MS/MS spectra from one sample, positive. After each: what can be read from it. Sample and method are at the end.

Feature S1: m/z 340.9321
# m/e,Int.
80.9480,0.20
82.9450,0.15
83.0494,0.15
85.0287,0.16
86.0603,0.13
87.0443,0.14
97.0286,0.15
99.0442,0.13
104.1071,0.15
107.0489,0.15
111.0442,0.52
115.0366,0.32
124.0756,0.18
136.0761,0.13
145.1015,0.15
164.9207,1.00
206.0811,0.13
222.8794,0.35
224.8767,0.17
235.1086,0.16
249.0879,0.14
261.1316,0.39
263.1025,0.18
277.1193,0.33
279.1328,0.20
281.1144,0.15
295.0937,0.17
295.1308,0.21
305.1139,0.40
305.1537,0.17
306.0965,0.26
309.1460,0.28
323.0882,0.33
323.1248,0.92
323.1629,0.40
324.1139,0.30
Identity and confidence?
Likely inorganic or metal-containing ion. A better scan would help confirm this. RT 0.6 min.

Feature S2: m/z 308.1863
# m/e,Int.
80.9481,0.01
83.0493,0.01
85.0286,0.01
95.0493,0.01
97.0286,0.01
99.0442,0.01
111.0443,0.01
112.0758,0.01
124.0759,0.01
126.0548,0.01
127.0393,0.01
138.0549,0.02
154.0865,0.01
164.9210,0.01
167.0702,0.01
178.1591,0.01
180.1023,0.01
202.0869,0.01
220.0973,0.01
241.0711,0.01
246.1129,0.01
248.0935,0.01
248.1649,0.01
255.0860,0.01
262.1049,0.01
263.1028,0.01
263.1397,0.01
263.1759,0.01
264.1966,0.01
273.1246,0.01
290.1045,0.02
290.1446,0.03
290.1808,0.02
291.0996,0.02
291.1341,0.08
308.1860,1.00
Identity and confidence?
Tentative composition C17H26NO4+. A better scan would help confirm this. RT 0.7 min.

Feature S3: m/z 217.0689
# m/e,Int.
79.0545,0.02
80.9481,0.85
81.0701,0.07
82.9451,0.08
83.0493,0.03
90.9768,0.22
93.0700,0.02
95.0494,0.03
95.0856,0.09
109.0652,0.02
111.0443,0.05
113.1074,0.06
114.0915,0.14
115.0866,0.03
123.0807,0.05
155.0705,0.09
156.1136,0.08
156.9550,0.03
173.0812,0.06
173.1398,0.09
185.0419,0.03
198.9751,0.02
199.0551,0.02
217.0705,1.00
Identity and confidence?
Tentative composition C7H14NaO6+. A better scan would help confirm this. RT 0.7 min.

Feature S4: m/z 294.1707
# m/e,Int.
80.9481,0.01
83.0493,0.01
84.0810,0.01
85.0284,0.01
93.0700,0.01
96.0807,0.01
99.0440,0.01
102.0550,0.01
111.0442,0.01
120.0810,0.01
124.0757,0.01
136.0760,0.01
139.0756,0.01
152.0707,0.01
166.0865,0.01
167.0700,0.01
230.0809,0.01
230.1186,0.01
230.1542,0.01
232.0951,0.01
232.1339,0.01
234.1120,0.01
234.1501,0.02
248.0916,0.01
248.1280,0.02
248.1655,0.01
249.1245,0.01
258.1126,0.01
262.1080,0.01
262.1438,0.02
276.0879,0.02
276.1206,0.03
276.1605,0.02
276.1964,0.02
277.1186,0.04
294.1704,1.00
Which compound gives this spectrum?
Tentative composition C16H24NO4+. RT 0.7 min.
Peak assignments: 83.0493 C5H7O+ | 84.0810 C5H10N+ | 85.0284 C4H5O2+ | 93.0700 C7H9+ | 96.0807 C6H10N+ (C10H14O4 lost) | 99.0440 C5H7O2+ (C11H17NO2 lost) | 102.0550 C4H8NO2+ (C12H16O2 lost) | 111.0442 C6H7O2+ (C10H17NO2 lost) | 120.0810 C8H10N+ (C8H14O4 lost) | 124.0757 C7H10NO+ (C9H14O3 lost) | 136.0760 C8H10NO+ (C8H14O3 lost) | 139.0756 C8H11O2+ (C8H13NO2 lost) | 152.0707 C8H10NO2+ (C8H14O2 lost) | 166.0865 C9H12NO2+ (C7H12O2 lost) | 167.0700 C9H11O3+ (C7H13NO lost) | 230.1186 C14H16NO2+ (C2H8O2 lost) | 230.1542 C15H20NO+ (CH2O2 + H2O lost) | 232.1339 C14H18NO2+ (C2H6O2 lost) | 234.1120 C13H16NO3+ (C3H8O lost) | 234.1501 C14H20NO2+ (C2H4O2 lost) | 248.1280 C14H18NO3+ (C2H6O lost) | 248.1655 C15H22NO2+ (CH2O2 lost) | 262.1438 C15H20NO3+ (CH4O lost) | 276.1605 C16H22NO3+ (H2O lost) | 294.1704 precursor

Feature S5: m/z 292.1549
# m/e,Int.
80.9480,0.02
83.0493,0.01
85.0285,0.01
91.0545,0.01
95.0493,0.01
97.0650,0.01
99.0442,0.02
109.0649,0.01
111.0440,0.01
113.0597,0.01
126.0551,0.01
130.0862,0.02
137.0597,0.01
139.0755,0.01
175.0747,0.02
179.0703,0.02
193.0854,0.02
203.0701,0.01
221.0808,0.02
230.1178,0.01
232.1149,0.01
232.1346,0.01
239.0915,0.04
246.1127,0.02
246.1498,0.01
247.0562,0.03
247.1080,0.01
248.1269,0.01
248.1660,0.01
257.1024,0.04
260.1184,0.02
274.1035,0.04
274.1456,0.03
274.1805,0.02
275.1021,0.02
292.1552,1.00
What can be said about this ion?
Tentative composition C16H22NO4+. RT 0.7 min.
Peak assignments: 83.0493 C5H7O+ | 85.0285 C4H5O2+ | 91.0545 C7H7+ | 95.0493 C6H7O+ (C10H15NO3 lost) | 97.0650 C6H9O+ (C10H13NO3 lost) | 99.0442 C5H7O2+ (C11H15NO2 lost) | 109.0649 C7H9O+ (C9H13NO3 lost) | 111.0440 C6H7O2+ (C10H15NO2 lost) | 113.0597 C6H9O2+ (C10H13NO2 lost) | 126.0551 C6H8NO2+ (C10H14O2 lost) | 130.0862 C6H12NO2+ (C10H10O2 lost) | 137.0597 C8H9O2+ (C8H13NO2 lost) | 139.0755 C8H11O2+ (C8H11NO2 lost) | 175.0747 C11H11O2+ (C5H11NO2 lost) | 179.0703 C10H11O3+ (C6H11NO lost) | 193.0854 C11H13O3+ (C5H9NO lost) | 203.0701 C12H11O3+ (C4H11NO lost) | 221.0808 C12H13O4+ (C4H9N lost) | 230.1178 C14H16NO2+ (C2H6O2 lost) | 246.1127 C14H16NO3+ (C2H6O lost) | 246.1498 C15H20NO2+ (CH2O2 lost) | 292.1552 precursor

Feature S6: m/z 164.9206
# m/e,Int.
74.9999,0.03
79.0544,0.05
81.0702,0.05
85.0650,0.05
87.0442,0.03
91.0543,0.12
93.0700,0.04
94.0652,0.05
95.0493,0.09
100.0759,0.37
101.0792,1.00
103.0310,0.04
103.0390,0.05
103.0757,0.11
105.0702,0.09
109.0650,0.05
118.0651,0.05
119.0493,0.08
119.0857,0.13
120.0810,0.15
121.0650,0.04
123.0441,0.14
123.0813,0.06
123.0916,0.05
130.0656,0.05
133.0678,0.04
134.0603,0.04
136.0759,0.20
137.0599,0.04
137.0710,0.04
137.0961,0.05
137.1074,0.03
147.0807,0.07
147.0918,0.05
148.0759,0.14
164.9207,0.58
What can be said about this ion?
No confident formula. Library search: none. RT 0.7 min.

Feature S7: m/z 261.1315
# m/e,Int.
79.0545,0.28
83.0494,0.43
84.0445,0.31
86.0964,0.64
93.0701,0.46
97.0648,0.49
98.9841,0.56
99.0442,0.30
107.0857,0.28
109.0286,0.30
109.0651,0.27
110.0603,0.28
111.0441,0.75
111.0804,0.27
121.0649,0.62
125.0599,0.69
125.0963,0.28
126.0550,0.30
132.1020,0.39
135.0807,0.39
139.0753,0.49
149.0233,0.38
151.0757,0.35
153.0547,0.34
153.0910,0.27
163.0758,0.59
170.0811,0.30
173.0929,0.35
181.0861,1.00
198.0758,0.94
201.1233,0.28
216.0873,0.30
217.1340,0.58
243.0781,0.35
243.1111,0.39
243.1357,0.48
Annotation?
By mass alone: 135.0807 C9H11O+, 132.1020 C6H14NO2+, 126.0550 C6H8NO2+, 125.0963 C8H13O+, 125.0599 C7H9O2+, 121.0649 C8H9O+, 111.0804 C7H11O+, 111.0441 C6H7O2+, 110.0603 C6H8NO+, 109.0651 C7H9O+, 107.0857 C8H11+, 99.0442 C5H7O2+, 97.0648 C6H9O+, 93.0701 C7H9+, 86.0964 C5H12N+, 84.0445 C4H6NO+, 83.0494 C5H7O+, 79.0545 C6H7+. No confident formula. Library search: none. RT 0.8 min.

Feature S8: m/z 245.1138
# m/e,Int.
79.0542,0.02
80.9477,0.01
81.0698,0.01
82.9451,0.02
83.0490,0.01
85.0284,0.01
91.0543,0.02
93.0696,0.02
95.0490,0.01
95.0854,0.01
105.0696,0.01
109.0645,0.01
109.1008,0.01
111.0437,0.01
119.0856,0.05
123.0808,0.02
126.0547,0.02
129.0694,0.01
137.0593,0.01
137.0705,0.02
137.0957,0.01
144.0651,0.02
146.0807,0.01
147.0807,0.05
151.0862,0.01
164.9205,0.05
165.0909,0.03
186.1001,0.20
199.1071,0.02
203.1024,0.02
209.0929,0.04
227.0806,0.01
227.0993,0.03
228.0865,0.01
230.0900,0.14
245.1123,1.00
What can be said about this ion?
Tentatively palythine, COC1C(=N)CC(O)(CO)CC1=NCC(=O)O or a related isomer (C10H16N2O5, [M+H]+). Class: Carboxylic acids and derivatives. RT 0.8 min.
Peak assignments: 79.0542 C6H7+ (C4H10N2O5 lost) | 81.0698 C6H9+ (C4H8N2O5 lost) | 83.0490 C5H7O+ (C5H10N2O4 lost) | 85.0284 C4H5O2+ (C6H12N2O3 lost) | 91.0543 C7H7+ (C3H10N2O5 lost) | 93.0696 C7H9+ (C3H8N2O5 lost) | 95.0490 C6H7O+ (C4H10N2O4 lost) | 95.0854 C7H11+ (C3H6N2O5 lost) | 105.0696 C8H9+ (C2H8N2O5 lost) | 109.0645 C7H9O+ (C3H8N2O4 lost) | 109.1008 C8H13+ (C2H4N2O5 lost) | 111.0437 C6H7O2+ (C4H10N2O3 lost) | 119.0856 C9H11+ (CH6N2O5 lost) | 123.0808 C8H11O+ (C2H6N2O4 lost) | 126.0547 C6H8NO2+ (C4H9NO3 lost) | 137.0593 C8H9O2+ (C2H8N2O3 lost) | 137.0705 C7H9N2O+ (C3H8O4 lost) | 137.0957 C9H13O+ (CH4N2O4 lost) | 144.0651 C6H10NO3+ (C4H7NO2 lost) | 146.0807 C6H12NO3+ (C4H5NO2 lost) | 151.0862 C8H11N2O+ (C2H6O4 lost) | 199.1071 C9H15N2O3+ (CH2O2 lost) | 203.1024 C8H15N2O4+ (C2H2O lost) | 209.0929 C10H13N2O3+ (2 H2O lost) | 228.0865 C10H14NO5+ (NH3 lost) | 230.0900 C9H14N2O5+• | 245.1123 precursor
Structure candidates for C10H16N2O5 [M+H]+, most likely first: palythine, COC1C(=N)CC(O)(CO)CC1=NCC(=O)O, p=0.40 | not listed, p=0.60

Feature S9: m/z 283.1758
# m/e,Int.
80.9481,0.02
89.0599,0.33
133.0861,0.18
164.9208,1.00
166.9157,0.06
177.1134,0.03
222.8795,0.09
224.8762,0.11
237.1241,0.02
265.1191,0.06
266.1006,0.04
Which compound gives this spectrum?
Tentative composition C12H27O7+. Much of the strong signal is not assigned to this ion. RT 0.7 min.

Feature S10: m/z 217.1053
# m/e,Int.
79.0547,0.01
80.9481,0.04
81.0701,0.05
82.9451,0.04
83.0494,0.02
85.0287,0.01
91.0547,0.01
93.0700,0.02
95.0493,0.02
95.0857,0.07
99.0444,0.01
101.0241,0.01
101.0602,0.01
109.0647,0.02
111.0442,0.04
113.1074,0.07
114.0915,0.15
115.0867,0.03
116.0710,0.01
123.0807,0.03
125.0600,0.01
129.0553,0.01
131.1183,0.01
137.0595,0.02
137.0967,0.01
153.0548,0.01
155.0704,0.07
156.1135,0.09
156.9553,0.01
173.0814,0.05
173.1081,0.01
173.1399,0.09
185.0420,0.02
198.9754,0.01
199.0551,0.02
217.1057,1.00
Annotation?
Tentative composition C9H14N4NaO+. This spectrum alone may not be enough to confirm it. RT 0.8 min.
Peak assignments: 79.0547 C6H7+ (C3H7N4NaO lost) | 81.0701 C6H9+ (C3H5N4NaO lost) | 83.0494 C5H7O+ (C4H7N4Na lost) | 91.0547 C7H7+ (C2H7N4NaO lost) | 93.0700 C7H9+ (C2H5N4NaO lost) | 95.0493 C6H7O+ (C3H7N4Na lost) | 95.0857 C7H11+ (C2H3N4NaO lost) | 109.0647 C7H9O+ (C2H5N4Na lost) | 113.1074 C6H13N2+ (C3HN2NaO lost) | 114.0915 C6H12NO+ (C3H2N3Na lost) | 115.0867 C5H11N2O+ (C4H3N2Na lost) | 137.0595 C6H7N3O+• | 217.1057 precursor
Structure candidates for C9H14N4O [M+Na]+, most likely first: Azimexon, CC(C)(N1CC1C#N)N1CC1C(N)=O, p=0.42 | not listed, p=0.58

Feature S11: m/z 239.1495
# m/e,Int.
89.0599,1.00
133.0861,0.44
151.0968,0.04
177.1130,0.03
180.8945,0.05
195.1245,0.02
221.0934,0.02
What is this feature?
[M+H]+ of C10H22O6, probably pentaethylene glycol, OCCOCCOCCOCCOCCO. RT 0.7 min.
Peak assignments: 89.0599 C4H9O2+ from *CCOCCO | 133.0861 C6H13O3+ from *CCOCCOCCO
Structure candidates for C10H22O6 [M+H]+, most likely first: pentaethylene glycol, OCCOCCOCCOCCOCCO, p=0.84 | not listed, p=0.16

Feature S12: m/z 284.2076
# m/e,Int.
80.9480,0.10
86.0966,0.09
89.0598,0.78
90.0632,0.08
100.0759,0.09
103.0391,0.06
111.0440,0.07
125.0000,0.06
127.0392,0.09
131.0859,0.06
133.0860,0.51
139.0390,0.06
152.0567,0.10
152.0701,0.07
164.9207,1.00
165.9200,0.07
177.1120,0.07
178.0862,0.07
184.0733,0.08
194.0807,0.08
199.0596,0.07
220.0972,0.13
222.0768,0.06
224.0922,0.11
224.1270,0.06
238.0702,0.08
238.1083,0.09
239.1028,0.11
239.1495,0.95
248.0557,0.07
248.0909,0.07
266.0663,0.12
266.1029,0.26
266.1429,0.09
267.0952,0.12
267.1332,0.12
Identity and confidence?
Likely formula C12H26O6 ([M+NH4]+, ion C12H30NO6+). A better scan would help confirm this. RT 0.7 min.
Peak assignments: 89.0598 C4H9O2+ (C8H21NO4 lost) | 103.0391 C4H7O3+ (C8H23NO3 lost) | 111.0440 C6H7O2+ (C6H23NO4 lost) | 127.0392 C6H7O3+ (C6H23NO3 lost) | 131.0859 C10H11+ (C2H19NO6 lost) | 133.0860 C6H13O3+ (C6H17NO3 lost) | 239.1495 C10H23O6+ (C2H7N lost)
Structure candidates for C12H26O6 [M+NH4]+, most likely first: 3,6,9,12,15-Pentaoxaheptadecan-1-ol, CCOCCOCCOCCOCCOCCO, p=0.49 | not listed, p=0.51

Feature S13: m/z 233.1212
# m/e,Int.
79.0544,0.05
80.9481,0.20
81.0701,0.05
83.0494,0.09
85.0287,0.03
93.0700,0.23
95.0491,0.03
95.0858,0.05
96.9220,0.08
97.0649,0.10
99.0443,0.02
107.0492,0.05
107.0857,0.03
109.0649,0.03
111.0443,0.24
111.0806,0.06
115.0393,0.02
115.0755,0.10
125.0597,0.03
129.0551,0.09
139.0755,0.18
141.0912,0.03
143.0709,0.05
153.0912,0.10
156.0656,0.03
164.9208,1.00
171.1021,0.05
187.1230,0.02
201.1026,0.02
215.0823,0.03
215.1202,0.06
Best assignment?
By mass alone: 171.1021 C9H15O3+, 129.0551 C6H9O3+, 115.0755 C6H11O2+, 111.0806 C7H11O+, 97.0649 C6H9O+, 95.0858 C7H11+, 83.0494 C5H7O+. No confident formula. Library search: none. RT 0.7 min.

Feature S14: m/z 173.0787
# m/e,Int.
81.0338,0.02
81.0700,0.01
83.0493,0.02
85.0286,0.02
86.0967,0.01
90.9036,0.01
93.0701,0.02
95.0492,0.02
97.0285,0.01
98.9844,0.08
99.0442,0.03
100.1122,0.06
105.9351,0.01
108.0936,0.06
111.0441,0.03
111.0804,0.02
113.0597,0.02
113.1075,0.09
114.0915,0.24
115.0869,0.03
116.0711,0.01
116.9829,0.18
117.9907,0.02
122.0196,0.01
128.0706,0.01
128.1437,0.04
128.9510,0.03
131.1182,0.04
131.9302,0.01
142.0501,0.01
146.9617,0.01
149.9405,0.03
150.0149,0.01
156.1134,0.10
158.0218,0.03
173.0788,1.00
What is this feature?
Tentative composition C6H14NaO4+. This spectrum alone may not be enough to confirm it. RT 0.7 min.

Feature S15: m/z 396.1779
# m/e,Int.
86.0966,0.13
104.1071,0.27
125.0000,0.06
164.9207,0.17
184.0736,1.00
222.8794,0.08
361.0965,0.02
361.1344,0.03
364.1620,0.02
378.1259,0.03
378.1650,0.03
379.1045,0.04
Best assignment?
A weak lead: LPC 8:2;O, C16H30NO8P, [M+H]+. RT 0.7 min.
Peak assignments: 86.0966 C5H12N+ | 104.1071 C5H14NO+ | 125.0000 C2H6O4P+ | 184.0736 C5H15NO4P+

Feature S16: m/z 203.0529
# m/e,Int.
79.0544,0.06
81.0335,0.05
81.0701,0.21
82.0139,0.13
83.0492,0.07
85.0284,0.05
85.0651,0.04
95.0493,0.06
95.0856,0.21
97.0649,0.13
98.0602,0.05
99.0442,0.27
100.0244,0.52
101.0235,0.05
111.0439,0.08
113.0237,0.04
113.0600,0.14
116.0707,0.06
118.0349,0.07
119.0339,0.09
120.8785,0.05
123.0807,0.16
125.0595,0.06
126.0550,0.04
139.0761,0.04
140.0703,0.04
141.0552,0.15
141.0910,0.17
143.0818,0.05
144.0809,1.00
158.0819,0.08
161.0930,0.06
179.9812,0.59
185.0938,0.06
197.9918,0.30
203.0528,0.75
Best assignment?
Tentative composition C6H12NaO6+. This spectrum alone may not be enough to confirm it. Much of the strong signal is not assigned to this ion. RT 0.8 min.

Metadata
Source given for the study: Ocean Environmental Samples
Acquired on: Q Exactive
Method: Q Exactive
Dataset: 220420 EcoHABMBARI0421 EnvMetabOrbi
Repository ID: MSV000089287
